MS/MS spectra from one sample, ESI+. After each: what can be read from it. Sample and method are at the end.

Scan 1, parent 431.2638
70.0655|8[C4H8N+] 86.0985|8 144.0891|8 146.0618|22[C9H8NO+] 159.0904|8[C10H11N2+] 187.1468|14[C14H19+] 188.0734|100 189.0746|8 205.0957|14 217.1210|67
Result: Best ion formula, uncertain: C18H35N6O6+. This ion alone may not settle the call. RT 1.7 min.

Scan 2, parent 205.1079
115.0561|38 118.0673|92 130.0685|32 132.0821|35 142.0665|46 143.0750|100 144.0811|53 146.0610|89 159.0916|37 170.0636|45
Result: Reads as calcium adduct ion (CaC6H19N3O2+). RT 1.8 min.

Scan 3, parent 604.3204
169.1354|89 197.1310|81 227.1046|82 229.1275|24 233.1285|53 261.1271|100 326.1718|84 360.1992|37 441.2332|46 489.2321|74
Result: Tentatively CC(C)C(N)C(=O)N1CCCC1C(=O)NC(Cc1ccc(O)cc1)C(=O)N1CCCC1C(=O)NC(CCC(N)=O)C(=O)O or a related isomer (C29H42N6O8, [M+H]+). Likely class: Polypeptides. What was isolated is the M+1 isotope of that ion. RT 2.3 min.

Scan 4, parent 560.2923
120.0837|6 141.1068|16 169.0996|23[C13H13+] 217.1346|8[C13H17N2O+] 245.1170|100[C15H17O3+] 246.1177|12 263.1409|5 316.1661|7 360.1941|5 392.1805|7[C14H26N5O8+]
Result: C24H42N5O10+; most likely C24H41N5O10 as [M+H]+. No structure assigned. Likely class: Polypeptides. A better scan would help confirm this. RT 2.4 min.
Ranked candidates for C24H41N5O10 [M+H]+: CCC(C)C(NC(=O)C(CCC(=O)O)NC(=O)C(N)C(C)O)C(=O)N1CCCC1C(=O)NC(C(=O)O)C(C)O (in silico) 9% | CC(C)CC(NC(=O)C(CCC(=O)O)NC(=O)C(N)C(C)O)C(=O)N1CCCC1C(=O)NC(C(=O)O)C(C)O (in silico) 5% | other 86%

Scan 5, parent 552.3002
155.0845|27[C12H11+] 183.1517|38 195.0771|32[C9H11N2O3+] 211.1433|87[C11H19N2O2+] 229.1588|83[C16H21O+] 296.1345|29 337.6702|27 342.1552|44[C16H24NO7+] 438.2135|36 439.1982|100[C23H27N4O5+]
Result: Best ion formula, uncertain: C26H42N5O8+. This spectrum alone may not be enough to confirm it. RT 2.9 min.

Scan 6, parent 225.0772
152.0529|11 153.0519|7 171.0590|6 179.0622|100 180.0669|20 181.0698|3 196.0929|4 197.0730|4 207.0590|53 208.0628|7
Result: Best ion formula, uncertain: C12H9N4O+. Much of the strong signal is not assigned to this ion. RT 3.0 min.

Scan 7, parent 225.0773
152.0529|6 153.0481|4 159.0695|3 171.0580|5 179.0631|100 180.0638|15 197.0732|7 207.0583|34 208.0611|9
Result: Best ion formula, uncertain: C12H9N4O+. Much of the strong signal is not assigned to this ion. RT 3.4 min.

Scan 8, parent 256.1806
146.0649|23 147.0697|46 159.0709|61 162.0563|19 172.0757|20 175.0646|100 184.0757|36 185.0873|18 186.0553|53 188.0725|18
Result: Reads as calcium adduct ion (CaC12H28N2O+). A better scan would help confirm this. RT 4.2 min.

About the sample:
Source: Pseudomonas aeruginosa
MS platform: microTOF LC
Genotype: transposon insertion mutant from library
Extract: ethyl acetate/methanol
Strain: PA14
Project: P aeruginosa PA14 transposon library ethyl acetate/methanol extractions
Tags: proteomics
